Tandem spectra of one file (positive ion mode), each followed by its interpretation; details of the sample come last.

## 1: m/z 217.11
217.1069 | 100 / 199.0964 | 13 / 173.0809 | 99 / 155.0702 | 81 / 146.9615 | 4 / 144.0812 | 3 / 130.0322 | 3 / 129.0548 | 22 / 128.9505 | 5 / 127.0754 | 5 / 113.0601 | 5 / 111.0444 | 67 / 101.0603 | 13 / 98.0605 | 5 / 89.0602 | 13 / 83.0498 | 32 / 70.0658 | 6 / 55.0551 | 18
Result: Low-mass fragments fit 83.0498 C5H7O+, 70.0658 C4H8N+. RT = 2.3 min

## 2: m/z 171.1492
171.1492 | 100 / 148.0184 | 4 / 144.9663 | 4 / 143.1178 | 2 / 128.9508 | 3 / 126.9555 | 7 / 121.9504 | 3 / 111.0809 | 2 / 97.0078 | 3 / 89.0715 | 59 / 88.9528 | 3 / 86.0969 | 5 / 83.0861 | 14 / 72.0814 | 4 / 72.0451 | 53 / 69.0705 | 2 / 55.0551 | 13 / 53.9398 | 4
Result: Low-mass fragments fit 89.0715 C3H9N2O+, 86.0969 C5H12N+, 83.0861 C6H11+, 72.0814 C4H10N+. RT = 2.3 min

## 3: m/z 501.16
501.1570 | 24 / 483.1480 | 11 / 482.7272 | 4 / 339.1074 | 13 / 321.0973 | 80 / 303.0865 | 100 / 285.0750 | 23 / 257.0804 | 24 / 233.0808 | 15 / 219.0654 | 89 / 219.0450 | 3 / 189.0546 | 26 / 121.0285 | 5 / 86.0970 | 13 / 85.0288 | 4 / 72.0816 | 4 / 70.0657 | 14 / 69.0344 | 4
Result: Low-mass fragments fit 86.0970 C5H12N+, 70.0657 C4H8N+. RT = 2.3 min

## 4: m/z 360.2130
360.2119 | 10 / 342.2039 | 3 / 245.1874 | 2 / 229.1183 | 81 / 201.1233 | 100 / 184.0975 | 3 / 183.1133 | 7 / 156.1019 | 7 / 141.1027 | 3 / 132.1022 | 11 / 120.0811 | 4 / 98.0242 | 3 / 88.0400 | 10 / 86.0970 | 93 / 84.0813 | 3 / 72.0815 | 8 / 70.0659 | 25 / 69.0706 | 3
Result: Low-mass fragments fit 156.1019 C8H14NO2+, 132.1022 C6H14NO2+, 88.0400 C3H6NO2+, 86.0970 C5H12N+. RT = 2.2 min

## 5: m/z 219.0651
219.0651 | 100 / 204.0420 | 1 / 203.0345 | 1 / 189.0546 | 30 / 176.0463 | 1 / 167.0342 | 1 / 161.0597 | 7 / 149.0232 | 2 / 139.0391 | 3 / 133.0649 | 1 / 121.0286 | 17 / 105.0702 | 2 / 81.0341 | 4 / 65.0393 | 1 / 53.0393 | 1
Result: Low-mass fragments fit 139.0391 C7H7O3+, 105.0702 C8H9+, 81.0341 C5H5O+. RT = 2.3 min

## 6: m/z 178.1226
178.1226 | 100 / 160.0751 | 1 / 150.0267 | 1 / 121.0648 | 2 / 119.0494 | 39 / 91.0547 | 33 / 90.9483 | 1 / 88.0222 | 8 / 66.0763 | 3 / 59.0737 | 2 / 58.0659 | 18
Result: Low-mass fragments fit 121.0648 C8H9O+, 91.0547 C7H7+. RT = 2.3 min

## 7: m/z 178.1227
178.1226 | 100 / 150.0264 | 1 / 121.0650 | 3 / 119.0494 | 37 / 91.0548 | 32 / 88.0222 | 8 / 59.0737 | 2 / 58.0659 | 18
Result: Low-mass fragments fit 121.0650 C8H9O+, 91.0548 C7H7+. RT = 2.4 min

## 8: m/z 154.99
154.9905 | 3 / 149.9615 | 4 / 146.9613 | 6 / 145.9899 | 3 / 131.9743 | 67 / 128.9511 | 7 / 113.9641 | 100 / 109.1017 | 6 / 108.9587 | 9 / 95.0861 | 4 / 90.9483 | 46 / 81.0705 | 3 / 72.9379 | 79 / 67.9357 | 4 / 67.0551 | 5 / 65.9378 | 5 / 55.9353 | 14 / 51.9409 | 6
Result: Likely inorganic or metal-containing ion. RT = 2.3 min

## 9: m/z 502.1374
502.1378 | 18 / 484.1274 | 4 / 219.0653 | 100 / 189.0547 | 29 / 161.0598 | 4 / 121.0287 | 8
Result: Unassigned. RT = 2.3 min

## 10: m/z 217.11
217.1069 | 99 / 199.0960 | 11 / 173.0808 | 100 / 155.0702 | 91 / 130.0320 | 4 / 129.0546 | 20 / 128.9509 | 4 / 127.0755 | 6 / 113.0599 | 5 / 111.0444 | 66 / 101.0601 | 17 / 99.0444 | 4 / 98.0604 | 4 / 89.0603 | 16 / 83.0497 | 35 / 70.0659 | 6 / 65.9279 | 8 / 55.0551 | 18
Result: Low-mass fragments fit 83.0497 C5H7O+. RT = 2.2 min

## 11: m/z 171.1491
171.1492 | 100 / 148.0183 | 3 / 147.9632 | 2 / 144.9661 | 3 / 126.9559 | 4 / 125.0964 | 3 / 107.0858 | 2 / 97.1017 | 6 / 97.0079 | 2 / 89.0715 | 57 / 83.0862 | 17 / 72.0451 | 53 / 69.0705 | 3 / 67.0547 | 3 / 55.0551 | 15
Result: Low-mass fragments fit 97.1017 C7H13+, 89.0715 C3H9N2O+, 83.0862 C6H11+. RT = 2.4 min

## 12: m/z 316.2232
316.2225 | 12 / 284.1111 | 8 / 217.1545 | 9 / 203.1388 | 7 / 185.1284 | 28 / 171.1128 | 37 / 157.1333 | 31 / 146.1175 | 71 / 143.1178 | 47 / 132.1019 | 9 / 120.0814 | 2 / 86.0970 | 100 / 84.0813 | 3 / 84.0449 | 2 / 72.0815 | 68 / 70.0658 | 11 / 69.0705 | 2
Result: Low-mass fragments fit 171.1128 C8H15N2O2+, 146.1175 C7H16NO2+, 143.1178 C7H15N2O+, 132.1019 C6H14NO2+, 86.0970 C5H12N+, 70.0658 C4H8N+. RT = 2.3 min

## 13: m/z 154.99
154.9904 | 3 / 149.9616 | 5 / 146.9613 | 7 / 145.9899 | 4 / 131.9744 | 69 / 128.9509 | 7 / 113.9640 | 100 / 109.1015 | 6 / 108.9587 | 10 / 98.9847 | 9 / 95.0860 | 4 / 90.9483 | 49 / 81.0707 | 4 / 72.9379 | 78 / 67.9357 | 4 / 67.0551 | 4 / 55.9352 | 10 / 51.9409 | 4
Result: Likely inorganic or metal-containing ion. RT = 2.4 min

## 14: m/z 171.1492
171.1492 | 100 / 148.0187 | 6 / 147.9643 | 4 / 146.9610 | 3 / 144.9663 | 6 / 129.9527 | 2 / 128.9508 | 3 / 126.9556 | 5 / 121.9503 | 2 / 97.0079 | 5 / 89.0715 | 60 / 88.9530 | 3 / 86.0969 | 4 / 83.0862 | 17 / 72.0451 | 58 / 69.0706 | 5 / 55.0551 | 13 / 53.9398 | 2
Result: Low-mass fragments fit 89.0715 C3H9N2O+, 86.0969 C5H12N+, 83.0862 C6H11+. RT = 2.4 min

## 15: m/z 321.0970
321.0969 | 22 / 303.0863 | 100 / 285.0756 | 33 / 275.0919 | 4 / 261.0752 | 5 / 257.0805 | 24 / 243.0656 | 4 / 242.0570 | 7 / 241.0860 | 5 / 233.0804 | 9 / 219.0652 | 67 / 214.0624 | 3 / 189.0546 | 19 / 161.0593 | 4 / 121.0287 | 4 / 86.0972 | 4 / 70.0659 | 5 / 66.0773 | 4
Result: Unassigned. RT = 2.4 min

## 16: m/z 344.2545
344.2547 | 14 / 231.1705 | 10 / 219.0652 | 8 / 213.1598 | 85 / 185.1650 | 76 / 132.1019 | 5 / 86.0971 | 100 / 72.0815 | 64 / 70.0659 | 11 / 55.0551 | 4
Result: Low-mass fragments fit 86.0971 C5H12N+. RT = 2.3 min

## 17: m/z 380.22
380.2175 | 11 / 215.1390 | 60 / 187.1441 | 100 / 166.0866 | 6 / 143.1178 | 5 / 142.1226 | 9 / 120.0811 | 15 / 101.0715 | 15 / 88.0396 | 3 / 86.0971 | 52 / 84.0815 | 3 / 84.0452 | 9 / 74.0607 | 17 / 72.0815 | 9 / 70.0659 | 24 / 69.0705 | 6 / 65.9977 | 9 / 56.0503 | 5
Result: Low-mass fragments fit 166.0866 C9H12NO2+, 142.1226 C8H16NO+, 120.0811 C8H10N+, 101.0715 C4H9N2O+, 86.0971 C5H12N+, 69.0705 C5H9+. RT = 2.2 min

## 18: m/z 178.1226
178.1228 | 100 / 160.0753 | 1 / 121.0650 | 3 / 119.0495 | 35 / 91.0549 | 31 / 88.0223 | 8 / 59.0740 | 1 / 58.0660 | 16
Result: Low-mass fragments fit 121.0650 C8H9O+, 91.0549 C7H7+. RT = 2.4 min

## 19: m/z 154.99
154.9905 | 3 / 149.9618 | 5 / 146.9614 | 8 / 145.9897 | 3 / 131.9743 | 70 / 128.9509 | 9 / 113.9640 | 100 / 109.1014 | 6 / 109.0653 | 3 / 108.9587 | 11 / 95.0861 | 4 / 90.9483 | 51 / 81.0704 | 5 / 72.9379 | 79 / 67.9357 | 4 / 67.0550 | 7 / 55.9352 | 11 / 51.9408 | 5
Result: Likely inorganic or metal-containing ion. RT = 2.3 min

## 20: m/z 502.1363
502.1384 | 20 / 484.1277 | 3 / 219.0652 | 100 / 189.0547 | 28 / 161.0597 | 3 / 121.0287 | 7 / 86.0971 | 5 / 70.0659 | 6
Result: Not annotated. RT = 2.4 min

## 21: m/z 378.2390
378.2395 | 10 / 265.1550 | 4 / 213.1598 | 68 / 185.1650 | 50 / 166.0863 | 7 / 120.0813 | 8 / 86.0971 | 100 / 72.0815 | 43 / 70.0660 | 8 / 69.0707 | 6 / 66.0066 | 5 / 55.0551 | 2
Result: Low-mass fragments fit 120.0813 C8H10N+, 86.0971 C5H12N+. RT = 2.3 min

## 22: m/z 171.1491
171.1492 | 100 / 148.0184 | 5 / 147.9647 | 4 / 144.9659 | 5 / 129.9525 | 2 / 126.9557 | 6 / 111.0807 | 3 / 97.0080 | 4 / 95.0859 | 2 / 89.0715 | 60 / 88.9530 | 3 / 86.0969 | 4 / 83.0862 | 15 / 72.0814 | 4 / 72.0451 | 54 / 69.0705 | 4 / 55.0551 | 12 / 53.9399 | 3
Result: Low-mass fragments fit 89.0715 C3H9N2O+, 86.0969 C5H12N+, 83.0862 C6H11+, 72.0814 C4H10N+, 69.0705 C5H9+. RT = 2.3 min

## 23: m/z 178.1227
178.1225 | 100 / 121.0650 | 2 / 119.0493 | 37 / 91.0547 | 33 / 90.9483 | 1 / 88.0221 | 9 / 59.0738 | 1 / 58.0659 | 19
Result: Low-mass fragments fit 121.0650 C8H9O+, 91.0547 C7H7+. RT = 2.2 min

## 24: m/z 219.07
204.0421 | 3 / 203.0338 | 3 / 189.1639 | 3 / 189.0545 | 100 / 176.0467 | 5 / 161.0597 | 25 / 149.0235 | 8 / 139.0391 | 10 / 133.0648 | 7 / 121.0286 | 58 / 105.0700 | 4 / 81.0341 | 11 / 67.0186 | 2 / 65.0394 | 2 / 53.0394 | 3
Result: Low-mass fragments fit 81.0341 C5H5O+. RT = 2.2 min

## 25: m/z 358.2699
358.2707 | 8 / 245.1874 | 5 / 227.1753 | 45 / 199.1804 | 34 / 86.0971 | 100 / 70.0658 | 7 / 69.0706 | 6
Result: Low-mass fragments fit 86.0971 C5H12N+, 70.0658 C4H8N+. RT = 2.4 min

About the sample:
Organism or sample type: Botrytis cinerea
Acquired on: Q Exactive Plus
Preparation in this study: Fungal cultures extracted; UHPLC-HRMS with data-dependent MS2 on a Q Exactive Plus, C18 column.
Method: UHPLC-HRMS ddMS2 C18 Q Exactive Plus
Study: environmental fungi dataset 01
Keywords: fungi, specialized metabolism, environmental strains
